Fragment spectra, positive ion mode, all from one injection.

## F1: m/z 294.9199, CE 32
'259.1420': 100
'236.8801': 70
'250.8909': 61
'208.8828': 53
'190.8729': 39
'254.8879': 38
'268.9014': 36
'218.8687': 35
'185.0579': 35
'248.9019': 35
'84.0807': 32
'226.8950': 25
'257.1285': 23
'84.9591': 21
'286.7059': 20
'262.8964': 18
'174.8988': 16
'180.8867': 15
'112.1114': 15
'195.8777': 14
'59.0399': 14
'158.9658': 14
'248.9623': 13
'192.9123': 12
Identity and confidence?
Reads as inorganic or metal-containing ion. (p = 0.80) The spectrum may be mixed. Retention time: 516 s.

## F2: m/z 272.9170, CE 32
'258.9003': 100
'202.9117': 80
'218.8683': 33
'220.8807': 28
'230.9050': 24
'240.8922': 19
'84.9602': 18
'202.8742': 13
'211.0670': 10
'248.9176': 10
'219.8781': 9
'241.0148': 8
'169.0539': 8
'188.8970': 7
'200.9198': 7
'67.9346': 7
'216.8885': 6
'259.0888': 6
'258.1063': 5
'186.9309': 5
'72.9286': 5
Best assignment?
Reads as inorganic or metal-containing ion. (p = 0.80) The spectrum may be mixed. Retention time: 516 s.

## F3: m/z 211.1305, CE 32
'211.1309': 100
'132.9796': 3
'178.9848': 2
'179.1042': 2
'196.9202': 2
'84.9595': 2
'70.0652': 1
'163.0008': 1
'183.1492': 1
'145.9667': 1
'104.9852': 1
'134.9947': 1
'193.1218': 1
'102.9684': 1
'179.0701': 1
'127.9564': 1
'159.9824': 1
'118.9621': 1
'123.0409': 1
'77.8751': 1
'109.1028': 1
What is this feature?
Mass differences fit CH4O to 179.1042. Retention time: 517 s.

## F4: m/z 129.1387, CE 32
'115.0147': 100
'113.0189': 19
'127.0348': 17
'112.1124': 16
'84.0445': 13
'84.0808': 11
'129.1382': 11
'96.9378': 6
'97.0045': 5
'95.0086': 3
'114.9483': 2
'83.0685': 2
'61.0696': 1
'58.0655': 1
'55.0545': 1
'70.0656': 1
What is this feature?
The ion is C7H17N2+. Possibly formed in the source. Some main peaks are unassigned, so the spectrum may be mixed. The spectrum may be mixed. Retention time: 517 s.

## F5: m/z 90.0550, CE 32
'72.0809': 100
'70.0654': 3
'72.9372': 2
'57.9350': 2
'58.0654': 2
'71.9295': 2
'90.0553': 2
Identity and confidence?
Ion formula probably C3H8NO2+. Some main peaks are unassigned, so the spectrum may be mixed. The spectrum may be mixed. Retention time: 517 s.

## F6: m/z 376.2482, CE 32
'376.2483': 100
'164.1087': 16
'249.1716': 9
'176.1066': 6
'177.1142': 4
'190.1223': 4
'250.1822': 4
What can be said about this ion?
Ion formula probably C22H34NO4+. Retention time: 518 s.

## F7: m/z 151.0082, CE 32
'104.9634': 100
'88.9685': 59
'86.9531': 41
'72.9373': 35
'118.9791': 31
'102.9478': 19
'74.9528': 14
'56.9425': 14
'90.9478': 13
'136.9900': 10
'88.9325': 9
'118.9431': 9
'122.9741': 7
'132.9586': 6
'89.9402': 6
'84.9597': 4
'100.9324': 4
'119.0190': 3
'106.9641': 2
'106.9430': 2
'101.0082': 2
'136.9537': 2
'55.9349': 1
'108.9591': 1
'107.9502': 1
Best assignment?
Reads as inorganic or metal-containing ion. (p = 0.80). Retention time: 518 s.

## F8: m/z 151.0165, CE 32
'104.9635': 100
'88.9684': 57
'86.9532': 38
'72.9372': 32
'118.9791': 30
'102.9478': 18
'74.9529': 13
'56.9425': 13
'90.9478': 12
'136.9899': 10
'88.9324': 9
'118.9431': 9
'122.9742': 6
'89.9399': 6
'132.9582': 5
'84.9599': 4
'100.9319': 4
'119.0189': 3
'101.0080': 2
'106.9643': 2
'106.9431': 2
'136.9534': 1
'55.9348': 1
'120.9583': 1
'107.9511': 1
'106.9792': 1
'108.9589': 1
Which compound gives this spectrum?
Reads as inorganic or metal-containing ion. (p = 0.80) The spectrum may be mixed. Retention time: 518 s.

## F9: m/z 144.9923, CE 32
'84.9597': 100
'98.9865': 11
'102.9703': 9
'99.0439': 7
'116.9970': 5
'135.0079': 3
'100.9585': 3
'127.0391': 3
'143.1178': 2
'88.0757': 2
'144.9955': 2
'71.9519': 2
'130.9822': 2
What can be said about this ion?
Reads as inorganic or metal-containing ion. (p = 0.80) The spectrum may be mixed. Retention time: 518 s.

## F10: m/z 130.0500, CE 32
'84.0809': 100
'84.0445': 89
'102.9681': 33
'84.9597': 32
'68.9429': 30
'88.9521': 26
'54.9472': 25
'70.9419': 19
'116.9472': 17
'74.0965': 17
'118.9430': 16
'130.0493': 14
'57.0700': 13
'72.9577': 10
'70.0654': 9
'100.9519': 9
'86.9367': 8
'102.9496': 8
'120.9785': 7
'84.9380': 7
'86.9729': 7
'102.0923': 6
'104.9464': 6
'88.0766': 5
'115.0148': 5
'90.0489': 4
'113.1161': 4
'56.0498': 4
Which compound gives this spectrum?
Likely formula C5H7NO3 ([M+H]+, ion C5H8NO3+). Some main peaks are unassigned, so the spectrum may be mixed. The spectrum may be mixed. Retention time: 519 s.

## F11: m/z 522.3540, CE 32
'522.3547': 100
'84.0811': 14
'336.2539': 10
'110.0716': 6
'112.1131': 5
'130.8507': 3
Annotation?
Ion formula probably C28H48N3O6+. (p = 0.73). Retention time: 519 s.
Fragment ions: 84.0811 C5H10N+; 110.0716 C5H8N3+; 112.1131 C7H14N+; 336.2539 C20H34NO3+; 522.3547 precursor

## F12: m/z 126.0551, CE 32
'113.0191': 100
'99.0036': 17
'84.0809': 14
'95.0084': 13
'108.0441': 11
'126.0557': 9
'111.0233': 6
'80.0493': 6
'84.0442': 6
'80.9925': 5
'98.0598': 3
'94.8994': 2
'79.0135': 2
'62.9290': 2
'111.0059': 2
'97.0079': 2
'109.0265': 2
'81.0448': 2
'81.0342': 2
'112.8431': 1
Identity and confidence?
Ion formula probably C6H8NO2+. Some main peaks are unassigned, so the spectrum may be mixed. Retention time: 520 s.

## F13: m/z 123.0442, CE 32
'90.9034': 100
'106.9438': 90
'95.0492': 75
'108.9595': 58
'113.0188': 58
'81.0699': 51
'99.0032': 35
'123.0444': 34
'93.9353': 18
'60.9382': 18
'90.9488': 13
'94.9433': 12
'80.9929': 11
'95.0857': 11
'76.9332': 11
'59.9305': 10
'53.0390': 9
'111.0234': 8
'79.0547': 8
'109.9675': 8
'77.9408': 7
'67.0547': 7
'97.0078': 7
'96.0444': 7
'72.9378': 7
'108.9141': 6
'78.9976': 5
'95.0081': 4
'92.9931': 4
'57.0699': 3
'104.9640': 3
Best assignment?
Ion formula probably C7H7O2+. Possibly formed in the source. Some main peaks are unassigned, so the spectrum may be mixed. The spectrum may be mixed. Retention time: 520 s.

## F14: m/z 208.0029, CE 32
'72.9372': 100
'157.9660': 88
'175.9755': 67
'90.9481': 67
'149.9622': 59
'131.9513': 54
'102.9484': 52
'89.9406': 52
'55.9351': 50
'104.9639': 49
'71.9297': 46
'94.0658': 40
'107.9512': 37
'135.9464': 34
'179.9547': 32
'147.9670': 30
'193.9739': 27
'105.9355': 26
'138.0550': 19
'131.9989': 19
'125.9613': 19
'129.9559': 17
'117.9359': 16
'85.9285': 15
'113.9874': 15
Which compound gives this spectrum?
Reads as inorganic or metal-containing ion. (p = 0.80). Retention time: 520 s.

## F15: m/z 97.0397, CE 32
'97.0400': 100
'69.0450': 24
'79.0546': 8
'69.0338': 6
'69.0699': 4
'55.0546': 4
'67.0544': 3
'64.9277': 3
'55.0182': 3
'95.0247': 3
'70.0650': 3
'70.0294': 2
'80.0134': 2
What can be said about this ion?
Likely formula C4H4N2O ([M+H]+, ion C4H5N2O+). The spectrum may be mixed. Retention time: 520 s.

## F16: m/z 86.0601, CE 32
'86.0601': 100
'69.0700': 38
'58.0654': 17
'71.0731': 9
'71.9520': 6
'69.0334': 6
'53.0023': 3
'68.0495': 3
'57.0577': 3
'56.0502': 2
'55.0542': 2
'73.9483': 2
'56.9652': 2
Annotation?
The ion is C4H8NO+. Possibly formed in the source. The spectrum may be mixed. Retention time: 520 s.

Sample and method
Source: Homo sapiens
Acquired on: Thermo Q Exactive HF-X Orbitrap
Sample: material: seminal plasma; birth outcome: Not-live birth; clinical group: low semen quality; seminal quality: LSQ; chromatography: Reversed phase; Acquity UPLC HSS T3 C18 (100 x 2.1mm, 1.8um)
Data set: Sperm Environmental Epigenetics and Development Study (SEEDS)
